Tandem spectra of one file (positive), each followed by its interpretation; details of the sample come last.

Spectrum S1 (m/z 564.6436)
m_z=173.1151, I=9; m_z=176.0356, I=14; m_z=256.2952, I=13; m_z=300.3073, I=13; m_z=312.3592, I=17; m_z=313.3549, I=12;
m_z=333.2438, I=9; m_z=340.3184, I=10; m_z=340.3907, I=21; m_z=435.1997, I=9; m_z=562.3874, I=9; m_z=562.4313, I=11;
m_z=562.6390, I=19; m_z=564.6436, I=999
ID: Ion formula probably C39H82N+. RT 456 s.

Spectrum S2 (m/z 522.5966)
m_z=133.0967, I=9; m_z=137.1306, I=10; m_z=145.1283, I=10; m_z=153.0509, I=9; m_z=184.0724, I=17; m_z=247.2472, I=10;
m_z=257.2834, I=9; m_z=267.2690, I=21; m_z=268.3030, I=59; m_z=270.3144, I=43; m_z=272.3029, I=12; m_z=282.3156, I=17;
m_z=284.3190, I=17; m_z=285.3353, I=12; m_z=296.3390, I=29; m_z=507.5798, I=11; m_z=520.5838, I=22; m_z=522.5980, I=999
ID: Ion formula probably C36H76N+. RT 489 s.

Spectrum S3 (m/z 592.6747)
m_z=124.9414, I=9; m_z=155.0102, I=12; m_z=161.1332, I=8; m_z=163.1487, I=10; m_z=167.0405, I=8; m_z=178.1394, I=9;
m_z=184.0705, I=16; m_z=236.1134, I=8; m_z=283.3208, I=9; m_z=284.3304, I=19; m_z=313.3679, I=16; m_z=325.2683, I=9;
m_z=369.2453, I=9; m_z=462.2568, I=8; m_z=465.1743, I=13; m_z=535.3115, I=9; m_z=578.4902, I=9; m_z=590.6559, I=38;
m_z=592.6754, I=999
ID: Low-mass fragments fit 163.1487 C12H19+, 161.1332 C12H17+. RT 452 s.

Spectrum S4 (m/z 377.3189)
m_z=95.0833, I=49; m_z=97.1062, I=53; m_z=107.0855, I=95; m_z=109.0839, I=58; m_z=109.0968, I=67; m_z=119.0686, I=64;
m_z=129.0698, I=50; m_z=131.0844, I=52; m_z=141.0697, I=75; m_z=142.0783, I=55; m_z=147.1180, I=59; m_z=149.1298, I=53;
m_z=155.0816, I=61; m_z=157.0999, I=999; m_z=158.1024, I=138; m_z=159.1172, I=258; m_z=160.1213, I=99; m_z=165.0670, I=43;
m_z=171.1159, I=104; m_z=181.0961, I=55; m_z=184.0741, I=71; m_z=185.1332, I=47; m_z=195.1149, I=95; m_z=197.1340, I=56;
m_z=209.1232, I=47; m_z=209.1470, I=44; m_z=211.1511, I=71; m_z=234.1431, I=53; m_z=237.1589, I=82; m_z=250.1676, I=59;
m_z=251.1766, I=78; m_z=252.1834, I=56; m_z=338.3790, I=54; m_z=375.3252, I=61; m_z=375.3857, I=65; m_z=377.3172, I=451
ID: Composition C28H41+; not identified further. This scan alone may not settle the call. RT 488 s.

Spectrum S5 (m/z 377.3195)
m_z=107.0870, I=53; m_z=121.1068, I=61; m_z=135.1132, I=35; m_z=142.0740, I=33; m_z=149.1291, I=69; m_z=150.1382, I=33;
m_z=153.0637, I=30; m_z=157.1014, I=999, label=C12H13+; m_z=157.1471, I=33; m_z=158.1023, I=93; m_z=159.1162, I=305, label=C12H15+; m_z=160.1264, I=37;
m_z=160.1474, I=39; m_z=171.1193, I=55; m_z=184.0704, I=76; m_z=184.9774, I=32; m_z=185.1346, I=62; m_z=199.1477, I=47, label=C15H19+;
m_z=208.2035, I=36; m_z=211.1556, I=46; m_z=240.2673, I=38; m_z=243.2184, I=35; m_z=249.1667, I=51; m_z=250.1633, I=31;
m_z=251.0959, I=36; m_z=251.1815, I=73; m_z=253.1997, I=45; m_z=374.3690, I=31; m_z=375.2311, I=39; m_z=375.3298, I=30;
m_z=375.3795, I=111; m_z=377.3223, I=261, label=C28H41+ precursor
ID: Composition C28H41+; not identified further. This scan alone may not settle the call. Confidence 0.90. RT 483 s.

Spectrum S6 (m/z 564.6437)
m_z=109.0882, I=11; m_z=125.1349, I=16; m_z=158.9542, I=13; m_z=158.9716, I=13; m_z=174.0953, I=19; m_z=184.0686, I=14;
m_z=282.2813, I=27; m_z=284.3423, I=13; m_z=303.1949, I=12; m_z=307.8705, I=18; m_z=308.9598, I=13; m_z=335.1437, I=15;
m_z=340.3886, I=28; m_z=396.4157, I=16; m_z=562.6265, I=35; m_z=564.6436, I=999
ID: Ion formula probably C39H82N+. RT 455 s.

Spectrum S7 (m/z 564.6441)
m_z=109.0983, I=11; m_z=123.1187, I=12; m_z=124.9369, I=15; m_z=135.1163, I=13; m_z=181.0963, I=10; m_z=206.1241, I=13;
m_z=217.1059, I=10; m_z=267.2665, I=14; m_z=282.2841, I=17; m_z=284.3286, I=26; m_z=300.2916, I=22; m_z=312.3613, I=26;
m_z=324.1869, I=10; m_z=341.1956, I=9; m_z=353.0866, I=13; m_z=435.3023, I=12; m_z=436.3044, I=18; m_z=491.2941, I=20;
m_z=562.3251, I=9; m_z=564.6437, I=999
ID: Ion formula probably C39H82N+. This scan alone may not settle the call. RT 452 s.

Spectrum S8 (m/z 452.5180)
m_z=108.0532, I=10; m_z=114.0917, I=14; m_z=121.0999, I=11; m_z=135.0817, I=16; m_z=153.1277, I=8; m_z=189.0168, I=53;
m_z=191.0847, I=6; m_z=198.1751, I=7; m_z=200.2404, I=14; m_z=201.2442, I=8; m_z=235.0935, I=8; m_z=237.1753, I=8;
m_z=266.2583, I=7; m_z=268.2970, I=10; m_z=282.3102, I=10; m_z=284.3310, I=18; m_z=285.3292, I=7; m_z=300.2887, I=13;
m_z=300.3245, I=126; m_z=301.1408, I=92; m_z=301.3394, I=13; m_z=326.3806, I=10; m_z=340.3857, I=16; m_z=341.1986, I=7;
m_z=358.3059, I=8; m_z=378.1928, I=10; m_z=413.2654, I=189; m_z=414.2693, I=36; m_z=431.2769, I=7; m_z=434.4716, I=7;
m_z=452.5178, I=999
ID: Ion formula probably C31H66N+. This scan alone may not settle the call. RT 504 s.

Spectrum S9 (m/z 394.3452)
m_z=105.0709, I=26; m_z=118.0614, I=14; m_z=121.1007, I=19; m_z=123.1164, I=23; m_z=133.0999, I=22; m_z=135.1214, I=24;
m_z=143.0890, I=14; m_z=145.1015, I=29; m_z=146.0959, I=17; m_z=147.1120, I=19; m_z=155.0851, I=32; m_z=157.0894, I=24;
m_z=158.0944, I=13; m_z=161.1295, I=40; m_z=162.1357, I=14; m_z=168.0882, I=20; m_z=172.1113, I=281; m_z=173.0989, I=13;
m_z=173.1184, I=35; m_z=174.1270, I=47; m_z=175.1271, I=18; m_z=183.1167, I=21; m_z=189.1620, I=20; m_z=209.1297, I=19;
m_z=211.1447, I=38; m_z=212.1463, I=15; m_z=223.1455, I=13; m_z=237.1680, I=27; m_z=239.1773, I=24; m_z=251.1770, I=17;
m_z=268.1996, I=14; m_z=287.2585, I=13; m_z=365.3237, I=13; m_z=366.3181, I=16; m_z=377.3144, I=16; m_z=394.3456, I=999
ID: Ion formula probably C28H44N+. Another ion of the same compound would help confirm this. RT 452 s.

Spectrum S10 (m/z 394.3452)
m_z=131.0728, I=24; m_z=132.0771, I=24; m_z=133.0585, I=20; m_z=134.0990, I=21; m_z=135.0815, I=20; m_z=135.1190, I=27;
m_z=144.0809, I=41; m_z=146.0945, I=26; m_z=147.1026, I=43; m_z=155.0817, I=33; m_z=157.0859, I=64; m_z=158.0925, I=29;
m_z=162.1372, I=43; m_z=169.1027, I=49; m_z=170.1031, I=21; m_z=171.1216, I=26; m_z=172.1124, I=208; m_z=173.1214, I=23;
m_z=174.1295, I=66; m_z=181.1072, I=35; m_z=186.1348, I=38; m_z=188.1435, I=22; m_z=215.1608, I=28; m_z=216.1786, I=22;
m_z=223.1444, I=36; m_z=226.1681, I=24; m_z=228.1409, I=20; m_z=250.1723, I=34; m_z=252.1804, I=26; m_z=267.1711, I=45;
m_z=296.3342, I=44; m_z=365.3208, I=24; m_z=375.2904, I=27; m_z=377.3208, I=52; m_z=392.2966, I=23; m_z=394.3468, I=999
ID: Ion formula probably C28H44N+. This scan alone may not settle the call. RT 454 s.

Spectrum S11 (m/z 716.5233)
m_z=95.0865, I=41, label=C7H11+; m_z=107.0886, I=32; m_z=137.1312, I=48; m_z=149.1328, I=36; m_z=161.1340, I=37; m_z=165.1635, I=47, label=C12H21+;
m_z=184.0720, I=281; m_z=208.2098, I=44; m_z=239.2342, I=118; m_z=263.2348, I=94; m_z=306.2731, I=64; m_z=313.2762, I=60;
m_z=337.2690, I=31; m_z=575.5017, I=999, label=C37H67O4+; m_z=576.5056, I=315; m_z=577.5164, I=168; m_z=578.5204, I=46; m_z=579.5313, I=33
ID: Composition C39H75NO8P+; not identified further. This scan alone may not settle the call. Confidence 0.97. RT 503 s.

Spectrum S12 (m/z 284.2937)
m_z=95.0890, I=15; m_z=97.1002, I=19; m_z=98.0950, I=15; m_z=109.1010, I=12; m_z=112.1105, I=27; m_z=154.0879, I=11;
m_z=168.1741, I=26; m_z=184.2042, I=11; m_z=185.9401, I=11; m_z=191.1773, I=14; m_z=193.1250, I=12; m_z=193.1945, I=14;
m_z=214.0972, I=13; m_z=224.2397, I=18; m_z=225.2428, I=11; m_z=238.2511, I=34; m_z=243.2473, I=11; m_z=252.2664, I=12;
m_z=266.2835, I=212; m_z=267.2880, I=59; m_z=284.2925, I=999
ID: Formula candidates: C18H38NO+ (25% of fragment height). If right, neutral C18H37NO, [M+H]+. Under C18H38NO+: assigned ions: 266.2835 C18H36N+, 168.1741 C11H22N+, 109.1010 C8H13+. Losses from the precursor: H2O to 266.2835. RT 509 s.

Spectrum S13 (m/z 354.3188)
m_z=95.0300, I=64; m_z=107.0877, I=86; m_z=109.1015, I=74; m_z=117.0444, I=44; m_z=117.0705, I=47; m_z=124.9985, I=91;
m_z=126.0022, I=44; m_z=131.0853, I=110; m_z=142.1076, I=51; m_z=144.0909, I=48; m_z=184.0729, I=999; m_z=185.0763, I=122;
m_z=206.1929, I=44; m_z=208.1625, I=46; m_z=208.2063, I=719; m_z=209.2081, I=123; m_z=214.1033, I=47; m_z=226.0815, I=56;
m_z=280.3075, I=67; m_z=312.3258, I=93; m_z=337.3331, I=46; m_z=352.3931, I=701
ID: Low-mass fragments fit 131.0853 C10H11+, 109.1015 C8H13+. RT 486 s.

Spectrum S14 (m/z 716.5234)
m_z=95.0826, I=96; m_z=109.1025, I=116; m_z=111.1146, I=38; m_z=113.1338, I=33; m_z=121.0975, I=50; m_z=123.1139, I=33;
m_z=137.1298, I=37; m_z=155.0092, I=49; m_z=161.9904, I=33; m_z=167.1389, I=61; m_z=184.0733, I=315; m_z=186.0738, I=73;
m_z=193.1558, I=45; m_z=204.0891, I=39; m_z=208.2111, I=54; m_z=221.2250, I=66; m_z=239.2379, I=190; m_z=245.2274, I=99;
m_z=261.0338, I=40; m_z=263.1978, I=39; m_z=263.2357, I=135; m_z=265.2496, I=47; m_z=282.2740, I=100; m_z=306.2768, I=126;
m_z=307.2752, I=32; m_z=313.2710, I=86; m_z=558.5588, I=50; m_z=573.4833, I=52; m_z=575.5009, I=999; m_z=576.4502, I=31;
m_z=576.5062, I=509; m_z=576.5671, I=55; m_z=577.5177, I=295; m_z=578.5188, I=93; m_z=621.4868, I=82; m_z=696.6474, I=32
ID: Composition C39H75NO8P+; not identified further. This scan alone may not settle the call. RT 489 s.

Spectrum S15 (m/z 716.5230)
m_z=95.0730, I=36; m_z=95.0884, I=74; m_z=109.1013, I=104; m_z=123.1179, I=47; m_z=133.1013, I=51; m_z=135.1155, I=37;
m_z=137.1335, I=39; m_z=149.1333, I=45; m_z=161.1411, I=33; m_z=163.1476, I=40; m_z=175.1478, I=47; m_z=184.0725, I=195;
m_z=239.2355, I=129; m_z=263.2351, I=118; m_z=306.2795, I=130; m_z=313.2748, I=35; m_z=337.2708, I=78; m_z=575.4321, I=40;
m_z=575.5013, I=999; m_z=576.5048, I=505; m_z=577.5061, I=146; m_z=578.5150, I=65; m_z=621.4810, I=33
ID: Composition C39H75NO8P+; not identified further. RT 500 s.

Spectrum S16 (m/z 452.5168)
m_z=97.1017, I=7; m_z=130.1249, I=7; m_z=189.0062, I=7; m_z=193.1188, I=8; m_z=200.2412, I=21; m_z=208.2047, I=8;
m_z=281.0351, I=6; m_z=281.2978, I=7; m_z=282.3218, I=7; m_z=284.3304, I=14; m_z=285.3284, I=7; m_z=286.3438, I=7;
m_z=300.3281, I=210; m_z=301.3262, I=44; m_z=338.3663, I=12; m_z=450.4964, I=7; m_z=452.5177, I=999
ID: Ion formula probably C31H66N+. This scan alone may not settle the call. RT 509 s.

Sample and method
Sample origin: Trachymyrmex septentrionalis
Mass spectrometer: maXis
Method: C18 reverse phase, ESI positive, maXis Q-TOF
Extract: dichloromethane-methanol 2:1
Material: ants
Dataset: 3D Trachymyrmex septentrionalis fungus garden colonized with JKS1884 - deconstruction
